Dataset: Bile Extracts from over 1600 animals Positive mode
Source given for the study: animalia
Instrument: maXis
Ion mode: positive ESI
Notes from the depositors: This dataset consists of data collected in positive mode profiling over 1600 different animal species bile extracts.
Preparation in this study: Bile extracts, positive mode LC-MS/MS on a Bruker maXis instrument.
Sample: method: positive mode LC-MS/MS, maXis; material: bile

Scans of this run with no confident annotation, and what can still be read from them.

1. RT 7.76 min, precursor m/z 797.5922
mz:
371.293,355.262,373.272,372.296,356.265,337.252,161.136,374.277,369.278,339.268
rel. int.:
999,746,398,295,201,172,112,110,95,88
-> Tentative composition C49H81O8+. Confidence 0.70.
Peaks:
337.252 C24H33O+
339.268 C24H35O+
355.262 C24H35O2+
369.278 C25H37O2+
371.293 C25H39O2+
373.272 C24H37O3+

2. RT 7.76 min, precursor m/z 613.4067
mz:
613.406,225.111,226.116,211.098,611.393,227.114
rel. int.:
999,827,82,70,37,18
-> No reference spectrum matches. Formula candidates: C35H58NaO7+ 0.11.

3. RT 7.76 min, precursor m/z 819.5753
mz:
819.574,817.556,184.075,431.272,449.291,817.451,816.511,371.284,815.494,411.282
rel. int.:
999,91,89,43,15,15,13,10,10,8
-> Tentative composition C47H81NO8P+. The selected precursor is its M+1 isotope peak.

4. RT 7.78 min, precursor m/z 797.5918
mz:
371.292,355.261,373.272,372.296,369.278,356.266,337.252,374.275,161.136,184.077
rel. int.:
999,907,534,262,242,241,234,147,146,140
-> Tentative composition C49H81O8+. Confidence 0.70.
Peaks:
337.252 C24H33O+
355.261 C24H35O2+
369.278 C25H37O2+
371.292 C25H39O2+
373.272 C24H37O3+

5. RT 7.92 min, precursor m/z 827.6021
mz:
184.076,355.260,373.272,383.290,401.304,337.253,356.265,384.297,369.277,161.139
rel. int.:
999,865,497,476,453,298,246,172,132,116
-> A weak lead: PC 38:4;O, C46H84NO9P, [M+H]+. The selected precursor is its M+1 isotope peak. Confidence 0.66.

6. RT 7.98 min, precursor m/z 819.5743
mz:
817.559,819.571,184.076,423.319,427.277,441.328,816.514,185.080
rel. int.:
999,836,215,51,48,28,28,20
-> Tentative composition C47H81NO8P+. The selected precursor is its M+1 isotope peak.

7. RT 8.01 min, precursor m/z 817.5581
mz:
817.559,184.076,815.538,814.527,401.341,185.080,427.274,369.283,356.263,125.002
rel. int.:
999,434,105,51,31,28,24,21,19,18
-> Tentative composition C47H79NO8P+.

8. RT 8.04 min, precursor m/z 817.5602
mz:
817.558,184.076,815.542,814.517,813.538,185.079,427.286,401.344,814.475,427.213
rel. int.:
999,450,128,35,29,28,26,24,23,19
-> Tentative composition C47H79NO8P+.

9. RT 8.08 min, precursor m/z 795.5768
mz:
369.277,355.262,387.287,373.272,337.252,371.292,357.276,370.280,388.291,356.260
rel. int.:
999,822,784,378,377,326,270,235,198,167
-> Tentative composition C45H81NO8P+.

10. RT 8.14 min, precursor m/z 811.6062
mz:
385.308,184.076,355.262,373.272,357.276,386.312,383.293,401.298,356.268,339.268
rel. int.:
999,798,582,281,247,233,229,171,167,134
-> A weak lead: PC 38:4, C46H84NO8P, [M+H]+. The selected precursor is its M+1 isotope peak. Confidence 0.53.

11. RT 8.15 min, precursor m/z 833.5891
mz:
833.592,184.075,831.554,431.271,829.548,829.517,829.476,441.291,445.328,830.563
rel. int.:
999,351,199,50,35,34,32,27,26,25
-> Lipid PC 40:7 (C48H82NO8P, [M+H]+); chains and positions are not fixed. The selected precursor is its M+1 isotope peak. Confidence 0.92.

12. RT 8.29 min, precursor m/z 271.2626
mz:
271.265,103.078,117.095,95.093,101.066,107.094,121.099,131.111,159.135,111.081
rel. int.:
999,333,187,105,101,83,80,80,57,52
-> Ion formula C17H35O2+; adduct and structure open.

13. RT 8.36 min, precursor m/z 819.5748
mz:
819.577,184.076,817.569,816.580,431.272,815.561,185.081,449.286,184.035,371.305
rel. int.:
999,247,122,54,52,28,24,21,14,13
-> Tentative composition C45H82NNaO8P+. The selected precursor is its M+1 isotope peak. Confidence 0.81.

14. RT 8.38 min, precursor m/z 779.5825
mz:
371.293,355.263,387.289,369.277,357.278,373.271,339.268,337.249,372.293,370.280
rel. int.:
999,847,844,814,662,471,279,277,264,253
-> Tentative composition C49H79O7+. Confidence 0.69.
Peaks:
337.249 C24H33O+
339.268 C24H35O+
355.263 C24H35O2+
357.278 C24H37O2+
369.277 C25H37O2+
371.293 C25H39O2+
373.271 C24H37O3+
387.289 C25H39O3+

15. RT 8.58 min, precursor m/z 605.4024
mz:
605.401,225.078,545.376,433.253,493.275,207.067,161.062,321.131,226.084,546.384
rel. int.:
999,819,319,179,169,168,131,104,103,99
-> Tentative composition C33H58NaO8+.

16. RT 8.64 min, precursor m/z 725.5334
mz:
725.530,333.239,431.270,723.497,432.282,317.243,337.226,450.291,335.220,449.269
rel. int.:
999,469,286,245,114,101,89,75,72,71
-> Probably SM 34:2;O2, C39H77N2O6P, as [M+Na]+. The selected precursor is its M+2 isotope peak. Confidence 0.70.

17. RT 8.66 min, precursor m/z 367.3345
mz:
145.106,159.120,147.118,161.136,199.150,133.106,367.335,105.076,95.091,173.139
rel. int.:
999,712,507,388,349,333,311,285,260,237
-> Tentative composition C27H43+. Much of the strong signal is not assigned to this ion.

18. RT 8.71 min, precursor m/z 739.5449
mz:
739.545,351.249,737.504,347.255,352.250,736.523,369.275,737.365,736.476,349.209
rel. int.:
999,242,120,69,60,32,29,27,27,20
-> Tentative composition C42H77NO7P+. The selected precursor is its M+1 isotope peak.

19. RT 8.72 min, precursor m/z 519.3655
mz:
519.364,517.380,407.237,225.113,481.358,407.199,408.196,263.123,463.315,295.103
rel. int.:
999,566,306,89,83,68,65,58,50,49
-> Tentative composition C29H52NaO6+. A better scan would help confirm this.

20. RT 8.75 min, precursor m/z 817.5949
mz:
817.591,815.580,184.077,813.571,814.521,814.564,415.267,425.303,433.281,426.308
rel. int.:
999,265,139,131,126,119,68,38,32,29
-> Tentative composition C46H84NNaO7P+. The selected precursor is its M+1 isotope peak.

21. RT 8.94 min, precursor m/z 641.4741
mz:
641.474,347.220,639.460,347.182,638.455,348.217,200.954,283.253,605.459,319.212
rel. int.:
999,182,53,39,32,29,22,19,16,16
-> Tentative composition C40H65O6+. A better scan would help confirm this.

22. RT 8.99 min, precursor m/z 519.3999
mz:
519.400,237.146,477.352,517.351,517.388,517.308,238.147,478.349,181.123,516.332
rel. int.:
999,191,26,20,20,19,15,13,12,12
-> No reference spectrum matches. Formula candidates: C32H55O5+ 0.10; C27H55N2O7+ 0.09. Neutral losses: C3H6 to 477.352.

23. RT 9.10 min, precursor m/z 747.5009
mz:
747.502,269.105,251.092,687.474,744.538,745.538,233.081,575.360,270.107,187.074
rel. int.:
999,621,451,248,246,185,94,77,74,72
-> Tentative composition C43H71O10+. A better scan would help confirm this.

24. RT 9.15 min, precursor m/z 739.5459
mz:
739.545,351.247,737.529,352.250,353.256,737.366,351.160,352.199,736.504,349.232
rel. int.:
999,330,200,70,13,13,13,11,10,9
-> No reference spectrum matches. Formula candidates: C39H80O10P+ 0.27.

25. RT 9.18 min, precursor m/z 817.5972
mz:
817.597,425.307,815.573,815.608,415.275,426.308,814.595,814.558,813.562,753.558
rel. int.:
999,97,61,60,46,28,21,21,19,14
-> Ion formula C50H82NaO7+; adduct and structure open. This ion alone may not settle the call.

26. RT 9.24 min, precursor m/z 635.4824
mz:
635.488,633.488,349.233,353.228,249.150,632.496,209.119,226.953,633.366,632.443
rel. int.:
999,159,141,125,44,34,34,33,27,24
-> C36H68NaO7+; most likely C36H68O7 as [M+Na]+. No structure assigned. A better scan would help confirm this. Confidence 0.72.
Peaks:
209.119 C12H17O3+
249.150 C15H21O3+
349.233 C19H34NaO4+
353.228 C18H34NaO5+
635.488 precursor

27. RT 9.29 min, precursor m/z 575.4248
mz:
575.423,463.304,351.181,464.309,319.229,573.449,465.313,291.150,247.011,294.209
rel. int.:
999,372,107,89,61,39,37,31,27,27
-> Tentative composition C33H60NaO6+. A better scan would help confirm this. Confidence 0.69.
Chance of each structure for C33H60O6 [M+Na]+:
tris(2-ethylhexyl) cyclohexane-1,2,4-tricarboxylate, CCCCC(CC)COC(=O)C1CCC(C(=O)OCC(CC)CCCC)C(C(=O)OCC(CC)CCCC)C1 (0.09)
tris(2-ethylhexyl) cyclohexane-1,3,5-tricarboxylate, CCCCC(CC)COC(=O)C1CC(C(=O)OCC(CC)CCCC)CC(C(=O)OCC(CC)CCCC)C1 (0.04)
tris(6-methylheptyl) cyclohexane-1,2,4-tricarboxylate, CC(C)CCCCCOC(=O)C1CCC(C(=O)OCCCCCC(C)C)C(C(=O)OCCCCCC(C)C)C1 (0.04)
tris(6-methylheptyl) cyclohexane-1,3,5-tricarboxylate, CC(C)CCCCCOC(=O)C1CC(C(=O)OCCCCCC(C)C)CC(C(=O)OCCCCCC(C)C)C1 (0.03)
tris(2-ethylhexyl) cyclohexane-1,2,3-tricarboxylate, CCCCC(CC)COC(=O)C1CCCC(C(=O)OCC(CC)CCCC)C1C(=O)OCC(CC)CCCC (0.03)
none of these (0.77)
Peaks:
463.304 C25H44NaO6+
575.423 precursor

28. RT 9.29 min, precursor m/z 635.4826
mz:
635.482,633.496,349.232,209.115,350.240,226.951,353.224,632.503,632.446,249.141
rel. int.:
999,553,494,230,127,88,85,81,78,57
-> Tentative composition C36H68NaO7+. A better scan would help confirm this.

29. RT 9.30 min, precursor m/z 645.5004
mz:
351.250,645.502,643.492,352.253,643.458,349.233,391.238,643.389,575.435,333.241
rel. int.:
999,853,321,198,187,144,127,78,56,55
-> Tentative composition C38H70NaO6+. A better scan would help confirm this. Confidence 0.75.
Peaks:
349.233 C19H34NaO4+
645.502 precursor

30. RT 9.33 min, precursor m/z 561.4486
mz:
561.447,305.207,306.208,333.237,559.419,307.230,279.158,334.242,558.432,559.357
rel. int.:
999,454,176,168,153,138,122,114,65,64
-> Tentative composition C33H62NaO5+. A better scan would help confirm this.

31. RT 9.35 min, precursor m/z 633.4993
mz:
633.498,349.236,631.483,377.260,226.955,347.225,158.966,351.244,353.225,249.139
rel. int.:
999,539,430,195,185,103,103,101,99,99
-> Tentative composition C37H68NaO6+. The selected precursor is its M+2 isotope peak.

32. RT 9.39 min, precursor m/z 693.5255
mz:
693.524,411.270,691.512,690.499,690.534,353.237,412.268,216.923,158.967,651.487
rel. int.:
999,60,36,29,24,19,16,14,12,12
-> Likely inorganic or metal-containing ion. A better scan would help confirm this. Confidence 0.78.

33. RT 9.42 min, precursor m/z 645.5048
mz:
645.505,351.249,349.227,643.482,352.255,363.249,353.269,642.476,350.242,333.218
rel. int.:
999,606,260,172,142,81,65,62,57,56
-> Tentative composition C38H70NaO6+. A better scan would help confirm this. Confidence 0.75.
Peaks:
351.249 C19H36NaO4+
645.505 precursor

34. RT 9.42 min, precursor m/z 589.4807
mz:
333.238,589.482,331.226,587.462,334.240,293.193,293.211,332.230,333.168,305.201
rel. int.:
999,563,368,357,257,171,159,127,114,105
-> C35H66NaO5+; most likely C35H66O5 as [M+Na]+. No structure assigned. Confidence 0.88.
Peaks:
293.211 C18H29O3+
331.226 C19H32NaO3+
333.238 C19H34NaO3+
589.482 precursor
